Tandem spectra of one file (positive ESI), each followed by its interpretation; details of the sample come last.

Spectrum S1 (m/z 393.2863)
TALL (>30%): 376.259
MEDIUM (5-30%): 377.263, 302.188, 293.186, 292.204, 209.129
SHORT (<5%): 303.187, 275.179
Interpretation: Precursor loses NH3 to 376.259. Peaks explained: 376.259 C21H34N3O3+, 209.129 C11H17N2O2+. [M+NH4]+ of C21H33N3O3; best candidate, uncertain: CC(C)(C)C(=O)Nc1cc(NC(=O)C(C)(C)C)cc(NC(=O)C(C)(C)C)c1. (p = 0.67). RT = 335 s.
Chance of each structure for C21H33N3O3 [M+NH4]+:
67% CC(C)(C)C(=O)Nc1cc(NC(=O)C(C)(C)C)cc(NC(=O)C(C)(C)C)c1
5% N-[3,5-bis(2-methylbutanoylamino)phenyl]-2-methylbutanamide, CCC(C)C(=O)Nc1cc(NC(=O)C(C)CC)cc(NC(=O)C(C)CC)c1
28% other

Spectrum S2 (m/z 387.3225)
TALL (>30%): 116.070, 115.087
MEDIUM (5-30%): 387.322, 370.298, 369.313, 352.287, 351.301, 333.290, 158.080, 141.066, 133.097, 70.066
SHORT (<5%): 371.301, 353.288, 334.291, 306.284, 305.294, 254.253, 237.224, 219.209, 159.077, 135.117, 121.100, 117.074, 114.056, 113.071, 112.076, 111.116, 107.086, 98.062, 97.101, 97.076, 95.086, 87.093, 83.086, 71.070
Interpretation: [M+H]+ of C21H42N2O4; a weak lead is 3-hydroxyhexadecanoyl ornithine, CCCCCCCCCCCCCC(O)CC(=O)NC(CCCN)C(=O)O or something close to it. (p = 0.60). RT = 348 s.
Chance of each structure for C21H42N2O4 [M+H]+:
60% 3-hydroxyhexadecanoyl ornithine, CCCCCCCCCCCCCC(O)CC(=O)NC(CCCN)C(=O)O
40% other

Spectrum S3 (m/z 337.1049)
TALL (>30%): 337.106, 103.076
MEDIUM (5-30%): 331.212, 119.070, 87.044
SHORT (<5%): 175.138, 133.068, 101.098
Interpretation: Assigned ions: 119.070 C5H11O3+, 103.076 C5H11O2+, 87.044 C4H7O2+. [M+Na]+ of C18H18O5; best candidate, uncertain: Diethylene glycol dibenzoate, O=C(OCCOCCOC(=O)c1ccccc1)c1ccccc1. (p = 0.63). RT = 361 s.
Chance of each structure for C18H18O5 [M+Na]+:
63% Diethylene glycol dibenzoate, O=C(OCCOCCOC(=O)c1ccccc1)c1ccccc1
37% other

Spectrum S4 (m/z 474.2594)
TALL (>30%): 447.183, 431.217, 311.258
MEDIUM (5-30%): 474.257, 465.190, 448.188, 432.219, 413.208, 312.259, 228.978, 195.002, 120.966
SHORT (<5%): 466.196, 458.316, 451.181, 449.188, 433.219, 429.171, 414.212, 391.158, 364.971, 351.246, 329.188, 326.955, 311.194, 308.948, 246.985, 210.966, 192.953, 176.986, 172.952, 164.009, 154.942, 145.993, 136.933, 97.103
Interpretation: Fragments: 431.217 C19H37NaO7P+, 311.258 C19H35O3+, 195.002 C3H9NaO6P+. A weak lead: LPE 16:1, C21H42NO7P, [M+Na]+. (p = 0.53). RT = 365 s

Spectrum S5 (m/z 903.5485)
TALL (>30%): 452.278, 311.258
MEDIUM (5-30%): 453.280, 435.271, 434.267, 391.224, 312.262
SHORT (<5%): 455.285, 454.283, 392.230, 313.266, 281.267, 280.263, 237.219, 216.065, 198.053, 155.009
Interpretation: Ion formula probably C42H85N2O14P2+. (p = 0.82). RT = 365 s

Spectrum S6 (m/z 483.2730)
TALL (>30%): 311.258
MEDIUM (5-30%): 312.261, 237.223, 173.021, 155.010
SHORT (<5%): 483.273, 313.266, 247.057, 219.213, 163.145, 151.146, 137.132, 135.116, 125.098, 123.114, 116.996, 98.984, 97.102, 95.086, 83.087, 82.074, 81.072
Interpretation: Fragment formulas: 311.258 C19H35O3+, 173.021 C3H10O6P+, 155.010 C3H8O5P+. A weak lead: LPG 16:1, C22H43O9P, [M+H]+. (p = 0.52). RT = 373 s

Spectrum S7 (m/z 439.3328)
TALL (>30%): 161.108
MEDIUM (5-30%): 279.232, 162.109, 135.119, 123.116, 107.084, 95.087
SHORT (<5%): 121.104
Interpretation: Fragments with one fitting formula: 161.108 C10H13N2+. Tentative formulas, best first: C28H43N2O2+ (score 0.19, explains 47%). RT = 376 s

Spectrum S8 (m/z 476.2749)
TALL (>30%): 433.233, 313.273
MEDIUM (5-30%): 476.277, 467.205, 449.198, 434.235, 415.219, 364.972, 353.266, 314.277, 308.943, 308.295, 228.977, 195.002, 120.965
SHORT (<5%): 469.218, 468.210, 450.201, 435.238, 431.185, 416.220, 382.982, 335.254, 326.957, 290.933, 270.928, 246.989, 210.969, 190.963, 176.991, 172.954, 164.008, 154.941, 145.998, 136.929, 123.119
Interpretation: Assigned ions: 433.233 C19H39NaO7P+, 313.273 C19H37O3+, 308.295 C20H38NO+. A weak lead: LPE 16:0, C21H44NO7P, [M+Na]+. (p = 0.58). RT = 387 s

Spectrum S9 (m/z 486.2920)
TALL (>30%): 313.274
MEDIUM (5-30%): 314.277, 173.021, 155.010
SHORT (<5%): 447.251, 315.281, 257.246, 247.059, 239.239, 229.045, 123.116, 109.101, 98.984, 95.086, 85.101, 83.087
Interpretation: Probably LPG 16:0, C22H45O9P, as [M+H]+. What was isolated is the M+1 isotope of that ion. (p = 0.71). RT = 404 s

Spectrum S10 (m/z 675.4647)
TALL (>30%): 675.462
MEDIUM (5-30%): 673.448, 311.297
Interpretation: Ion formula probably C34H68NaO11+. This ion alone may not settle the call. RT = 500 s

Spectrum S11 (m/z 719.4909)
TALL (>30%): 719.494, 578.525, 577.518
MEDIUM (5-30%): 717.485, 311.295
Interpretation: [M+Na]+ of C36H72O12; a weak lead is CCCCCCCCCCCCCCCC(=O)OCCOCCOCCOCCOCCOCCOCCOCCOCCOCCO or something close to it. This ion alone may not settle the call. (p = 0.54). RT = 500 s

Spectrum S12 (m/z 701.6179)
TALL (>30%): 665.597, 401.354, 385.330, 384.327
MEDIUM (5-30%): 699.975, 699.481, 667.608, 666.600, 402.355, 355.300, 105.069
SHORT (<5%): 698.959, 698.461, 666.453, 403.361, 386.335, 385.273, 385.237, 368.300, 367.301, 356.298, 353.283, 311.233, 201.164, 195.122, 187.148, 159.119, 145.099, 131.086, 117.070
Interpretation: Precursor loses 2 H2O to 665.597. Ion formula probably C44H81N2O4+. (p = 0.67). RT = 546 s.
Chance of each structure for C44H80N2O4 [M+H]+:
28% CCCCCCC(O)CCCCCCCCCCC(=O)NCc1cccc(CNC(=O)CCCCCCCCCCC(O)CCCCCC)c1
17% CCCCCCC(O)CCCCCCCCCCC(=O)NCc1ccc(CNC(=O)CCCCCCCCCCC(O)CCCCCC)cc1
3% CCCCCCCC(O)CCCCCCCCCC(=O)NCc1cccc(CNC(=O)CCCCCCCCCC(O)CCCCCCC)c1
52% other

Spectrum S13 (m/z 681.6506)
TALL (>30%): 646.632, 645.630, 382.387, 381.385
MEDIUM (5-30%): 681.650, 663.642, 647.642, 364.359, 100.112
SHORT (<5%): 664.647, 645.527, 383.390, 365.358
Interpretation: Precursor loses 2 H2O to 645.630. Assigned ions: 645.630 C42H81N2O2+, 381.385 C24H49N2O+. [M+H]+ of C42H84N2O4; a weak lead is CCCCCCC(O)CCCCCCCCCCC(=O)NCCCCCCNC(=O)CCCCCCCCCCC(O)CCCCCC or something close to it. (p = 0.51). RT = 547 s.
Chance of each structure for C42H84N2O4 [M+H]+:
51% CCCCCCC(O)CCCCCCCCCCC(=O)NCCCCCCNC(=O)CCCCCCCCCCC(O)CCCCCC
4% CCCCCCCCC(O)CCCCCCCCC(=O)NCCCCCCNC(=O)CCCCCCCCC(O)CCCCCCCC
45% other

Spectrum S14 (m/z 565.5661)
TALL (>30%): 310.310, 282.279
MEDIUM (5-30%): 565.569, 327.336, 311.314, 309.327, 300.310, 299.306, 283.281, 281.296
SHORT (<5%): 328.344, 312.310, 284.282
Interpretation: Fragments: 327.336 C20H43N2O+, 310.310 C20H40NO+, 309.327 C20H41N2+, 299.306 C18H39N2O+, 282.279 C18H36NO+, 281.296 C18H37N2+. [M+H]+ of C36H72N2O2; probably N-[2-(hexadecanoylamino)ethyl]octadecanamide, CCCCCCCCCCCCCCCCCC(=O)NCCNC(=O)CCCCCCCCCCCCCCC or a near isomer. (p = 0.73). RT = 563 s.
Chance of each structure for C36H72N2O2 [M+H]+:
73% N-[2-(hexadecanoylamino)ethyl]octadecanamide, CCCCCCCCCCCCCCCCCC(=O)NCCNC(=O)CCCCCCCCCCCCCCC
27% other

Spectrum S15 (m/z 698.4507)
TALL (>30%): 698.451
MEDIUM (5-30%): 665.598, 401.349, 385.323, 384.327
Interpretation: Likely siloxane background ion. A better scan would help confirm this. (p = 0.93). RT = 567 s

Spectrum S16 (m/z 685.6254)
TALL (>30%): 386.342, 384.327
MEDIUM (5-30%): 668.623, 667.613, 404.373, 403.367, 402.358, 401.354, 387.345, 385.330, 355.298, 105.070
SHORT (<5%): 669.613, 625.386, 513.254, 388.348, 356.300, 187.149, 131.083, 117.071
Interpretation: Precursor loses H2O to 667.613. Fragment formulas: 403.367 C26H47N2O+, 386.342 C26H44NO+, 384.327 C26H42NO+. Ion formula probably C44H81N2O3+. (p = 0.59). RT = 634 s.
Chance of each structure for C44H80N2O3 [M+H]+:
26% CCCCCCCCCCCCCCCCCC(=O)NCc1cccc(CNC(=O)CCCCCCCCCCC(O)CCCCCC)c1
74% other

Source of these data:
Sample origin: Leptospira
Mass spectrometer: maXis
Method: C18 LC-MS/MS positive mode, maXis
Medium: medium with vitamin B12
Strain: Manilae
Study: Leptospira-media-test
Accession: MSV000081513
